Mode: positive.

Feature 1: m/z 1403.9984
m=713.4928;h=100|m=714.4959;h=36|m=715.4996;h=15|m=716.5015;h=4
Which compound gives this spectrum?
Ion formula C74H132N12NaO12+; adduct and structure open. This ion alone may not settle the call. Some main peaks are unassigned, so the spectrum may be mixed. Elutes at 261 s.

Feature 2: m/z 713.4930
m=361.2181;h=1|m=365.2307;h=11|m=365.7340;h=5|m=366.2351;h=1|m=464.3175;h=2 "C22H43N5NaO4+"|m=470.3330;h=2|m=516.3436;h=1|m=710.4818;h=1|m=710.9902;h=1|m=713.4928;h=100 "precursor"
Identity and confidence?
Ion C37H66N6NaO6+, likely [M+Na]+ of C37H66N6O6; structure open. Class: Carboxylic acids and derivatives. This ion alone may not settle the call. Elutes at 262 s.

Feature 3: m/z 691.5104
m=222.1843;h=14 "C14H24NO+"|m=250.1795;h=100 "C15H24NO2+"|m=251.1823;h=15|m=363.2629;h=58 "C21H35N2O3+"|m=364.2666;h=12|m=603.4474;h=43 "C34H59N4O5+"|m=604.4499;h=15
Identity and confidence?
[M+H]+ of C37H66N6O6; a weak lead is Almiramide D, C#CCCCCC(C)C(=O)N(C)C(C(=O)N(C)C(C(=O)NC(C(=O)N(C)C(C(=O)NC(C)C(N)=O)C(C)CC)C(C)CC)C(C)C)C(C)C or something close to it. Class: Carboxylic acids and derivatives. Elutes at 262 s.
Candidates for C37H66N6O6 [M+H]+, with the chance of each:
0.53 Almiramide D, C#CCCCCC(C)C(=O)N(C)C(C(=O)N(C)C(C(=O)NC(C(=O)N(C)C(C(=O)NC(C)C(N)=O)C(C)CC)C(C)CC)C(C)C)C(C)C
0.47 something else

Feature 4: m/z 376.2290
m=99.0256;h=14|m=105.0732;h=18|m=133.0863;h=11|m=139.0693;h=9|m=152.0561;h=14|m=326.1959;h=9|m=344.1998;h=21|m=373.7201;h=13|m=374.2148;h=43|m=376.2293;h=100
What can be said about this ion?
Fragments with one fitting formula: 133.0863 C6H13O3+. Commonly read as 133.0863 (polyethylene glycol unit), though other structures fit. Formula: undetermined. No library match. Elutes at 264 s.

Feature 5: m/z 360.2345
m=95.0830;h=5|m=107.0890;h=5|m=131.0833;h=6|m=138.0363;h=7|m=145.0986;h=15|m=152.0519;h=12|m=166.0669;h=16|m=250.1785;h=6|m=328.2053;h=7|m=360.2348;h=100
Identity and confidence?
Ion formula probably C22H34NOS+. Elutes at 266 s.

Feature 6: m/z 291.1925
m=147.1146;h=5|m=173.0071;h=4|m=234.1963;h=5 "C16H26O+•"|m=291.1931;h=100 "precursor"
What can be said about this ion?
Ion formula probably C16H28NaO3+. This ion alone may not settle the call. Elutes at 272 s.

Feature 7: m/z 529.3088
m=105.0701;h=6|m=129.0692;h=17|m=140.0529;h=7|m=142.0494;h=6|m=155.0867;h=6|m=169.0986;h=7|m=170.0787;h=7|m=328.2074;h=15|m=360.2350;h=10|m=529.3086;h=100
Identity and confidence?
Fragments with one fitting formula: 142.0494 C6H8NO3+, 129.0692 C10H9+, 105.0701 C8H9+. Formula: undetermined. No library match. Elutes at 280 s.

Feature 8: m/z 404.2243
m=97.0086;h=12|m=145.0900;h=12|m=149.0258;h=12 "C5H9O3S+"|m=152.0520;h=17 "C8H10NS+"|m=153.0597;h=14 "C8H11NS+•"|m=178.0683;h=100 "C10H12NS+"|m=192.0816;h=17|m=354.1864;h=25 "C22H28NOS+"|m=386.2148;h=55 "C23H32NO2S+"|m=404.2252;h=96 "precursor"
What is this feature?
Ion formula probably C23H34NO3S+. Elutes at 290 s.
Candidates, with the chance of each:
0.15 CC(=Cc1csc(C)n1)C1CC2OC2CC=CCCCCC(C)CCC(=O)O1 as [M+H]+
0.09 Dihydroxydione 13, CCC(=O)C(C)C(O)C(C)C(=O)CCC(C)=CCC(O)C(C)=Cc1csc(C)n1 as [M+H-H2O]+
0.03 CC1=CCC(C(C)=Cc2csc(C)n2)OC(=O)CCC(C)C(=O)C(C)CCC1 as [M+H]+ (in silico)
0.73 something else

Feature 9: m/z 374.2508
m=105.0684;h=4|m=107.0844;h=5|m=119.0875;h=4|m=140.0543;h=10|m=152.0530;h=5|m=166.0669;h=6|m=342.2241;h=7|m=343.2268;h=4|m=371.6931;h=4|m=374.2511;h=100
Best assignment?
Ion C23H36NOS+, likely [M+H]+ of C23H35NOS; structure open. Elutes at 294 s.

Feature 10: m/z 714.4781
m=222.1829;h=6 "C12H25NNaO+"|m=363.2643;h=7|m=376.2576;h=7|m=465.3047;h=8|m=516.3416;h=9|m=527.3563;h=6|m=581.4348;h=8 "C32H62NaO7+"|m=625.4313;h=14|m=626.4385;h=12|m=714.4765;h=100 "precursor"
Annotation?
Ion C37H65N5NaO7+, likely [M+Na]+ of C37H65N5O7; structure open. Class: Carboxylic acids and derivatives. This ion alone may not settle the call. Elutes at 296 s.

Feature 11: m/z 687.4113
m=119.0724;h=7|m=134.0962;h=100 "C9H12N+"|m=135.0986;h=9|m=246.1148;h=7|m=250.1750;h=7 "C10H24N3O4+"|m=340.2268;h=78 "C22H30NO2+"|m=341.2294;h=18|m=411.2628;h=9 "C25H35N2O3+"|m=496.3130;h=19 "C29H42N3O4+"|m=687.4111;h=59 "precursor"
Annotation?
Ion C40H55N4O6+, likely [M+H]+ of C40H54N4O6; structure open. Elutes at 300 s.

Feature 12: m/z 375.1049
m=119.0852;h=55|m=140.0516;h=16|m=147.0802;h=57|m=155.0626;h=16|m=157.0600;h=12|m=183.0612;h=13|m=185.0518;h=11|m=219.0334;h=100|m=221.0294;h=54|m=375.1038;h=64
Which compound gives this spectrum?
Fragments with one fitting formula: 157.0600 C6H9N2O3+, 119.0852 C9H11+. Formula: undetermined. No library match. Elutes at 306 s.

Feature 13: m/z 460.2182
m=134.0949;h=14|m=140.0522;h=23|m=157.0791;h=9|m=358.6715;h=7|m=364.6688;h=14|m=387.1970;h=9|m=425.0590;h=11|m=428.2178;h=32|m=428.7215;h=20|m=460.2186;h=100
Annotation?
Formula: undetermined. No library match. Elutes at 307 s.

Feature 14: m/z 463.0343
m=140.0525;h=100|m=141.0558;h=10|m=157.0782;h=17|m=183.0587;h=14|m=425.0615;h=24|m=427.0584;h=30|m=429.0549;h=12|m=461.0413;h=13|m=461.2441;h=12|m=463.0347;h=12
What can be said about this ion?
Neutral losses: HCl to 427.0584. Formula: undetermined. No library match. Elutes at 320 s.

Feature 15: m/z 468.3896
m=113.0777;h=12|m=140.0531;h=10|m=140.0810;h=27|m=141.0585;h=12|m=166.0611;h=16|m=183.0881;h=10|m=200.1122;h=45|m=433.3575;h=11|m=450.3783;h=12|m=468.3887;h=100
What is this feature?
Neutral losses: H2O to 450.3783. Fragments with one fitting formula: 140.0810 C6H10N3O+. Formula: undetermined. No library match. Elutes at 324 s.

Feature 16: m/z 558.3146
m=221.0905;h=5 "C11H13N2O3+"|m=288.1579;h=13 "C17H22NO3+"|m=293.1456;h=7 "C13H22N2NaO4+"|m=369.2154;h=7|m=379.1857;h=4|m=388.2089;h=5|m=455.2919;h=7|m=486.2500;h=4|m=501.2862;h=4|m=558.3135;h=100 "precursor"
What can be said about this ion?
Ion formula probably C28H45N3NaO7+. This scan alone may not settle the call. Elutes at 334 s.

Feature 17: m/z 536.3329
m=121.1014;h=43 "C9H13+"|m=220.1688;h=100 "C14H22NO+"|m=238.1784;h=20 "C14H24NO2+"|m=248.1628;h=40 "C15H22NO2+"|m=266.1733;h=18 "C15H24NO3+"|m=433.3045;h=39 "C25H41N2O4+"|m=461.2983;h=39 "C26H41N2O5+"|m=508.3372;h=76 "C27H46N3O6+"|m=509.3416;h=24|m=536.3345;h=70 "precursor"
What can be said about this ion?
Ion C28H46N3O7+, likely [M+H]+ of C28H45N3O7; structure open. Class: Peptidomimetics. Elutes at 334 s.
Candidates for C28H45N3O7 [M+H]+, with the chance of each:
0.13 C#CCCCC1OC(=O)CNC(=O)C(C(C)CC)NC(=O)C(C(C)C)OC(=O)C(C(C)C)NC(=O)C1(C)C
0.87 something else

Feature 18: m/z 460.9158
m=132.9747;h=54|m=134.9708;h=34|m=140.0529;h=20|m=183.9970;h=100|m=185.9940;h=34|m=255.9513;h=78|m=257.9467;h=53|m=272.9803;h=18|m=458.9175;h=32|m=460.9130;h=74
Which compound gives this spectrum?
Likely inorganic or metal-containing ion. Elutes at 339 s.

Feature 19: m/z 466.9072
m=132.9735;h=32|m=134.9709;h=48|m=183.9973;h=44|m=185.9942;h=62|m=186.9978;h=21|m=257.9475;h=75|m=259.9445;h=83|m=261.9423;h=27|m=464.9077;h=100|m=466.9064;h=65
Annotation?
Likely inorganic or metal-containing ion. Elutes at 341 s.

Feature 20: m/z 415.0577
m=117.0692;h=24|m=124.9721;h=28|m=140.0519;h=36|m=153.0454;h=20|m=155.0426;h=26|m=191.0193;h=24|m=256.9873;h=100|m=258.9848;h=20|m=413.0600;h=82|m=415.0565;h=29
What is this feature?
Fragments with one fitting formula: 117.0692 C9H9+. Formula: undetermined. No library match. Elutes at 346 s.

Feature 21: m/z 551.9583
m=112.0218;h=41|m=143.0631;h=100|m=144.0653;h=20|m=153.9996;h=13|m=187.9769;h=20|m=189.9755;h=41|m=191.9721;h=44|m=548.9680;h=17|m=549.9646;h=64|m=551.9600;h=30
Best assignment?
Formula: undetermined. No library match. Elutes at 347 s.

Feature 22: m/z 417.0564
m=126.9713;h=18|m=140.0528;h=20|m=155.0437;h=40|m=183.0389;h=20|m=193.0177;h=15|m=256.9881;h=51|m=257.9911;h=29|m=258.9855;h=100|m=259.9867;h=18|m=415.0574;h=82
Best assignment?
Formula: undetermined. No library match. Elutes at 358 s.

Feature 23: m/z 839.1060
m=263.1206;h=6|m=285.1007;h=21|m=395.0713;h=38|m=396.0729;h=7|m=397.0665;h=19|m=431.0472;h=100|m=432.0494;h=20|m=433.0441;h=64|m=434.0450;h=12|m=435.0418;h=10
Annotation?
Ion formula probably C34H46Cl6N4NaO2S2+. Elutes at 359 s.

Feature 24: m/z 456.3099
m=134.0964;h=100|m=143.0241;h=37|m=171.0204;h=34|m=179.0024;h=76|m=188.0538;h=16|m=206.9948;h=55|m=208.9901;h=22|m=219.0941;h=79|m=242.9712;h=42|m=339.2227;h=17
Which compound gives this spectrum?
Fragments with one fitting formula: 134.0964 C9H12N+. Formula: undetermined. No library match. Elutes at 369 s.

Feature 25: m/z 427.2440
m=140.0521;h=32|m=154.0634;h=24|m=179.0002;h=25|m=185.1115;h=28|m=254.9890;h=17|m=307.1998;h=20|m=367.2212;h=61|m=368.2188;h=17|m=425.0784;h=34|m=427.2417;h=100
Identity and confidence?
Ion formula probably C24H36NaO5+. Some main peaks are unassigned, so the spectrum may be mixed. Elutes at 377 s.

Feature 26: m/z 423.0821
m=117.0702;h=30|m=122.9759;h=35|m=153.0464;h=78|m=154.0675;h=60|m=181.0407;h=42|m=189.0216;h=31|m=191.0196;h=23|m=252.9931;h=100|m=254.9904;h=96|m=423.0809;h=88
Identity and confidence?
Fragments with one fitting formula: 117.0702 C9H9+. Formula: undetermined. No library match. Elutes at 385 s.

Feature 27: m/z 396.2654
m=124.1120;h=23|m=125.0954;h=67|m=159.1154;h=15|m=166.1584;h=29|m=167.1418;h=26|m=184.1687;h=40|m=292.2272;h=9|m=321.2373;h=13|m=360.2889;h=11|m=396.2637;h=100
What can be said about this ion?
Neutral losses: HCl to 360.2889. Fragments with one fitting formula: 166.1584 C11H20N+, 124.1120 C8H14N+. Formula: undetermined. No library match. Elutes at 404 s.

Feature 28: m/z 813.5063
m=418.2478;h=100|m=419.2508;h=21|m=420.2453;h=20 "C28H35ClN+"
What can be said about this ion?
Ion formula probably C46H76Cl2N2NaO4+. Elutes at 406 s.

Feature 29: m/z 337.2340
m=110.0326;h=6|m=121.0647;h=5 "C8H9O+"|m=193.1180;h=7|m=194.1262;h=4|m=222.1573;h=7|m=237.1459;h=11 "C12H22NaO3+"|m=263.1606;h=100 "C14H24NaO3+"|m=264.1669;h=13|m=319.2250;h=9 "C18H32NaO3+"|m=337.2337;h=43 "precursor"
Which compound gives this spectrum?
Tentatively the lipid FA 18:1;O2 (C18H34O4, [M+Na]+). Elutes at 418 s.

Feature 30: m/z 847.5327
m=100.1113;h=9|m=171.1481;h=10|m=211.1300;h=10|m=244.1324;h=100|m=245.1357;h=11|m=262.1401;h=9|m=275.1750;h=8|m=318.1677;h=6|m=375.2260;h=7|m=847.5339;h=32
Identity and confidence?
Fragments with one fitting formula: 100.1113 C6H14N+. Formula: undetermined. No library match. Elutes at 419 s.

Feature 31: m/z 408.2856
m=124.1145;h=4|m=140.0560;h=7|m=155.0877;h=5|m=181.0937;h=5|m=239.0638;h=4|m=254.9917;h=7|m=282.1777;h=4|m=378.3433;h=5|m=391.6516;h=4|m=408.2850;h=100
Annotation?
Ion formula C25H39NNaO2+; adduct and structure open. This ion alone may not settle the call. Elutes at 429 s.

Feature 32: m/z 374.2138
m=164.0520;h=16 "C9H10NS+"|m=180.0476;h=30 "C9H10NOS+"|m=192.0829;h=62 "C11H14NS+"|m=206.0984;h=27 "C12H16NS+"|m=314.1906;h=20|m=324.1773;h=41 "C21H26NS+"|m=325.1795;h=21|m=342.1868;h=92 "C21H28NOS+"|m=343.1909;h=19|m=374.2138;h=100 "precursor"
What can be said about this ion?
Ion formula probably C22H32NO2S+. Elutes at 443 s.

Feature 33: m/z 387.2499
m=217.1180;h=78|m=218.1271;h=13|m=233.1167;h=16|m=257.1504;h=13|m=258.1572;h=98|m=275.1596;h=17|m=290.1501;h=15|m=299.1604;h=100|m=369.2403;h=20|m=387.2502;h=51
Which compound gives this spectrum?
Formula candidates: C19H35N2O6+ (60% of fragment height). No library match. Elutes at 445 s.

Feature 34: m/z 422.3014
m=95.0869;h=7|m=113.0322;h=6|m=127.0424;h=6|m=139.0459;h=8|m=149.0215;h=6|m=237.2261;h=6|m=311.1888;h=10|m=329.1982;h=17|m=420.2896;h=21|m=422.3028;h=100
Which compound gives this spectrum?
Ion formula probably C26H41NNaO2+. This ion alone may not settle the call. Elutes at 447 s.

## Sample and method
Organism or sample type: Alcyonacea (coral)
Instrument: maXis 4G
Preparation in this study: Extracts analysed on a maXis 4G Q-TOF mass spectrometer.
Material: coral extract
Method: maXis 4G, LC-MS/MS
Dataset: SIO coral
Keywords: coral
